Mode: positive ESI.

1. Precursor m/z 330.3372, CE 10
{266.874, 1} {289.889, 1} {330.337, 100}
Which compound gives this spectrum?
Composition C20H44NO2+; not identified further. A better scan would help confirm this.

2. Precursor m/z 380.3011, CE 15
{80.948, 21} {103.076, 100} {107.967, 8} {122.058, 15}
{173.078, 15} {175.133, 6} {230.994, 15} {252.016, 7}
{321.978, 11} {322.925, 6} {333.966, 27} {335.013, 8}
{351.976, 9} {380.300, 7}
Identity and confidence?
Best ion formula, uncertain: C19H42NO6+. A better scan would help confirm this. (p = 0.80).
Peak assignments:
  103.076 C5H11O2+
  175.133 C9H19O3+
  380.300 C19H42NO6+ precursor

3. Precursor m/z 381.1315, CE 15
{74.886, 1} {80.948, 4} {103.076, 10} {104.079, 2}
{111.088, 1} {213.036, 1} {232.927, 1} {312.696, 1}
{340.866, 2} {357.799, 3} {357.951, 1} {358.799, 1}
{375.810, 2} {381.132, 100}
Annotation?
Best ion formula, uncertain: C20H22NaO6+.

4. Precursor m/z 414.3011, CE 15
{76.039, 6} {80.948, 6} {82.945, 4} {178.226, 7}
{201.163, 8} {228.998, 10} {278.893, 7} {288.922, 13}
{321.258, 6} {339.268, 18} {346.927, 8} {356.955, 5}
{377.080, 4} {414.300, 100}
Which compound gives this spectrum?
Best ion formula, uncertain: C26H40NO3+.

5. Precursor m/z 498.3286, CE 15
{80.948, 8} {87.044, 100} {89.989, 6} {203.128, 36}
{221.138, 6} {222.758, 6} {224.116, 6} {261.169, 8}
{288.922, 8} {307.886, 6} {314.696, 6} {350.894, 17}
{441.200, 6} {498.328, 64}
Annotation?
Ion C23H48NO10+, likely [M+NH4]+ of C23H44O10; structure open. A better scan would help confirm this. (p = 0.76).
Ranked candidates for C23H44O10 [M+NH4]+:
  CC(COC(C)COC(C)COC(C)COC(C)COC(C)COC(C)COC=O)OC=O (in silico), p=12%
  none of these, p=88%
Peak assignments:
  87.044 C4H7O2+
  203.128 C10H19O4+
  221.138 C10H21O5+
  261.169 C13H25O5+
  498.328 C23H48NO10+ precursor

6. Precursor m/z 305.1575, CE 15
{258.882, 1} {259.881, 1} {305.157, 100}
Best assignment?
Composition C12H26NaO7+; not identified further. This ion alone may not settle the call.

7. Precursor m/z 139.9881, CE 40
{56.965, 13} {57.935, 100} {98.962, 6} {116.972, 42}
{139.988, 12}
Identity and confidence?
Likely inorganic or metal-containing ion. (p = 0.80).

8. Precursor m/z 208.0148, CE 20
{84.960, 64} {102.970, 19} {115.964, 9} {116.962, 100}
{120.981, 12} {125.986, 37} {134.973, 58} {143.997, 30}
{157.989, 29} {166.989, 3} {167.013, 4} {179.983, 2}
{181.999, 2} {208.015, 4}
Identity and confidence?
Likely inorganic or metal-containing ion. A better scan would help confirm this. (p = 0.76).

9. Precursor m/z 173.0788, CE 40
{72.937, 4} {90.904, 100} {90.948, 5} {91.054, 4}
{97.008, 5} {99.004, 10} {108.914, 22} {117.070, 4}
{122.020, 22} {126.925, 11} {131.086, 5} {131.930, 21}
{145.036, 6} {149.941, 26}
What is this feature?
Composition C6H14NaO4+; not identified further. This ion alone may not settle the call. Some main peaks are unassigned, so the spectrum may be mixed.

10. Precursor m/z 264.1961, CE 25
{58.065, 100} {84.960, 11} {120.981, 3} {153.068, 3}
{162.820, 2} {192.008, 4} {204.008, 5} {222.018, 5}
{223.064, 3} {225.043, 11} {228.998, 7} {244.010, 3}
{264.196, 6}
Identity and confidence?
[M+H]+ of C16H25NO2; best candidate, uncertain: Tramadol, COc1cccc(C2(O)CCCCC2CN(C)C)c1. A better scan would help confirm this. (p = 0.52).
Ranked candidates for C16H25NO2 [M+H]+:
  Tramadol, COc1cccc(C2(O)CCCCC2CN(C)C)c1, p=52%
  CC1CCCC(CN(C)C)C1(O)c1cccc(O)c1, p=11%
  Desvenlafaxine, CN(C)CC(c1ccc(O)cc1)C1(O)CCCCC1, p=10%
  CC1CCC(CN(C)C)C(O)(c2cccc(O)c2)C1, p=3%
  none of these, p=24%
Peak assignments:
  58.065 C3H8N+
  264.196 C16H26NO2+ precursor

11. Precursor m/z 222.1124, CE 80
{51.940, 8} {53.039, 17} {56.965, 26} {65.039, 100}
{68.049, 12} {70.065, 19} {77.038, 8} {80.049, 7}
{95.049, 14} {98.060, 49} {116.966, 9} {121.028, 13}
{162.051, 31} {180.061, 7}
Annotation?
Best ion formula, uncertain: C12H16NO3+. (p = 0.60).
Peak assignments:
  53.039 C4H5+
  65.039 C5H5+
  68.049 C4H6N+
  70.065 C4H8N+
  77.038 C6H5+
  80.049 C5H6N+
  95.049 C6H7O+
  98.060 C5H8NO+
  121.028 C7H5O2+

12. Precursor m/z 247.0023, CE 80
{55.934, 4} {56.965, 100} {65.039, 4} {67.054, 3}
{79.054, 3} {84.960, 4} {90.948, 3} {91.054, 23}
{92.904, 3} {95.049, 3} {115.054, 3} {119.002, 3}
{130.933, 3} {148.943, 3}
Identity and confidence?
Likely inorganic or metal-containing ion. (p = 0.80).

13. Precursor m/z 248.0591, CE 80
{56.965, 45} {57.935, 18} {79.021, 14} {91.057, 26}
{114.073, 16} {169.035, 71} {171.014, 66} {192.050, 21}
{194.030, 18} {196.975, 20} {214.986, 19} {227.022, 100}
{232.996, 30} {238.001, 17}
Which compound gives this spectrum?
Likely siloxane background ion. A better scan would help confirm this. (p = 0.93).

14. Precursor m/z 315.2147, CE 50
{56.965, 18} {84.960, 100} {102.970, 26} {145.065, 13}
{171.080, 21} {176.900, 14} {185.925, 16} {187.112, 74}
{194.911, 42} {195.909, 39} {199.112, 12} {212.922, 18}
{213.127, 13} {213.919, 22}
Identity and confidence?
Composition C15H32NaO5+; not identified further. This ion alone may not settle the call. Some main peaks are unassigned, so the spectrum may be mixed.

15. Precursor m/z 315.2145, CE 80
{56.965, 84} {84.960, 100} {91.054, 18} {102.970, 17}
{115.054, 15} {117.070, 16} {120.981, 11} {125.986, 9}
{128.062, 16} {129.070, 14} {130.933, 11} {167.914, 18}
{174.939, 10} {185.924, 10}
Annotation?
Composition C15H32NaO5+; not identified further. This ion alone may not settle the call. Some main peaks are unassigned, so the spectrum may be mixed.

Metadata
Species named by the depositors: Homo sapiens
Data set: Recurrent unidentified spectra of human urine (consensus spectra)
